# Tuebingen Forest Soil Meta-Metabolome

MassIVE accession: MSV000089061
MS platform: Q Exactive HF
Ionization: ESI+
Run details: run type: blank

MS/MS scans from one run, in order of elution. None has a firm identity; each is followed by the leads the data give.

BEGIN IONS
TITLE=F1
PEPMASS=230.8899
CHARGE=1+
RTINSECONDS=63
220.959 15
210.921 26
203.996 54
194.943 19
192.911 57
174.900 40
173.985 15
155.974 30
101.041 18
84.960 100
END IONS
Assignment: Best ion formula, uncertain: C4HBrNaO5+. Some main peaks are unassigned, so the spectrum may be mixed.

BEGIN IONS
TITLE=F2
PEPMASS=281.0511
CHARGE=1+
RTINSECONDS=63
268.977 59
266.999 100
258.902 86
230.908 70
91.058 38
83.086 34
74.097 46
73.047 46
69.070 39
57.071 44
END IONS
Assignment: Likely magnesium adduct ion: MgC8H16NO6Cl+. This scan alone may not settle the call. Estimated probability 0.94.

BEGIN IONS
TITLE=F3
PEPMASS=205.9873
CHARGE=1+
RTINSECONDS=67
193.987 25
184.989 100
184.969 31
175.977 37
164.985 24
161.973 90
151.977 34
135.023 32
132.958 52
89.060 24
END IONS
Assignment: Neutral losses: CH2O to 175.977.

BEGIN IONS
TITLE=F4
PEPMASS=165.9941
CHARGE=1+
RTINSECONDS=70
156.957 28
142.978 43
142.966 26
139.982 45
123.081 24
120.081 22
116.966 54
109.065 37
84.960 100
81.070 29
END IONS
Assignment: Reads as inorganic or metal-containing ion. Estimated probability 0.80.

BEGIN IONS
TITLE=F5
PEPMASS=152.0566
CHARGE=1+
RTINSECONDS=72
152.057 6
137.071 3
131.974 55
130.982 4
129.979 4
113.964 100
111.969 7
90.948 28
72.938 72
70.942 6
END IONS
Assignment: Best ion formula, uncertain: C5H6N5O+. The call may need more than this one scan. Some main peaks are unassigned, so the spectrum may be mixed.

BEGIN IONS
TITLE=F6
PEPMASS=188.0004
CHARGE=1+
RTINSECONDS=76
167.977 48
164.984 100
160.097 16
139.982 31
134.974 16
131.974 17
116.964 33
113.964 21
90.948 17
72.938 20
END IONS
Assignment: Reads as inorganic or metal-containing ion. Estimated probability 0.80.

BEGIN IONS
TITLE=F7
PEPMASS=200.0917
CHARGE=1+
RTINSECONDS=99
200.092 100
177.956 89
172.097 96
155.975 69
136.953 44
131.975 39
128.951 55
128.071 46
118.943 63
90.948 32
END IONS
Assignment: Best ion formula, uncertain: C9H14NO4+. The call may need more than this one scan. Some main peaks are unassigned, so the spectrum may be mixed.

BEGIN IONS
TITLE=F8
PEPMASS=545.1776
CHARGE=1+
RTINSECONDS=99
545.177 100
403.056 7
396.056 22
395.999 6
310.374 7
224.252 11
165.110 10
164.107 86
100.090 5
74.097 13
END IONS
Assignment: Best ion formula, uncertain: C27H33N2O6S2+. Likely class: Benzene and substituted derivatives. Estimated probability 0.88.
Fragment ions: 545.177 = precursor; 164.107 = C10H14NO+; 74.097 = C4H12N+

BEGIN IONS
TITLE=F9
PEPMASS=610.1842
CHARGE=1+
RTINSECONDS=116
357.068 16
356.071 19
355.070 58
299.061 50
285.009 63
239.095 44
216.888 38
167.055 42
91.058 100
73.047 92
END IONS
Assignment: Reads as siloxane background ion. Estimated probability 0.95.

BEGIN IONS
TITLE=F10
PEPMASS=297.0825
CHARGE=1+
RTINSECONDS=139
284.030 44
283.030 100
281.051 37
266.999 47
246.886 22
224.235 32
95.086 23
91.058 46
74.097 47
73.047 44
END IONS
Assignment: Small ions: 74.097 C4H12N+.

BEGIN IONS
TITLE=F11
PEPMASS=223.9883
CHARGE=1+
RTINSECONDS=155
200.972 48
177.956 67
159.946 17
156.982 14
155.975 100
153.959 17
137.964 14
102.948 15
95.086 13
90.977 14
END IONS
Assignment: Reads as inorganic or metal-containing ion. Estimated probability 0.80.

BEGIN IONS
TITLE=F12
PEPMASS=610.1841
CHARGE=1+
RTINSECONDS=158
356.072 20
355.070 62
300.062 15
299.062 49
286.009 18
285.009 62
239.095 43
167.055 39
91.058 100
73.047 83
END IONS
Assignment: Reads as siloxane background ion. Estimated probability 0.95.

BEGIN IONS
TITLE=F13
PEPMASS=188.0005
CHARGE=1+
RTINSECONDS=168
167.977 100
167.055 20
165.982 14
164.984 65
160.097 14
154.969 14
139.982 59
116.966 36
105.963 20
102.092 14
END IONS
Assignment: Reads as inorganic or metal-containing ion. Estimated probability 0.80.

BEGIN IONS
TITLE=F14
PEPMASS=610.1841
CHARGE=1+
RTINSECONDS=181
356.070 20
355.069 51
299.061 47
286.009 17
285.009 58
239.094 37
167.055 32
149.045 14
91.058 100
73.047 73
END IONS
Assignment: Reads as siloxane background ion. Estimated probability 0.95.

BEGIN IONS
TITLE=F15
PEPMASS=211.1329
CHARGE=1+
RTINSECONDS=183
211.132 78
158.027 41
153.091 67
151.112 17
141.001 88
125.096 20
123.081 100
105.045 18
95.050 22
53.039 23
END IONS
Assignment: Ion C12H19O3+, likely [M+H]+ of C12H18O3; structure open. Estimated probability 0.81.
Fragment ions: 211.132 = precursor; 153.091 = C9H13O2+ loss of C3H6O; 151.112 = C10H15O+ loss of C2H4O2; 125.096 = C8H13O+ loss of C4H6O2; 123.081 = C8H11O+ loss of C4H8O2; 95.050 = C6H7O+; 53.039 = C4H5+
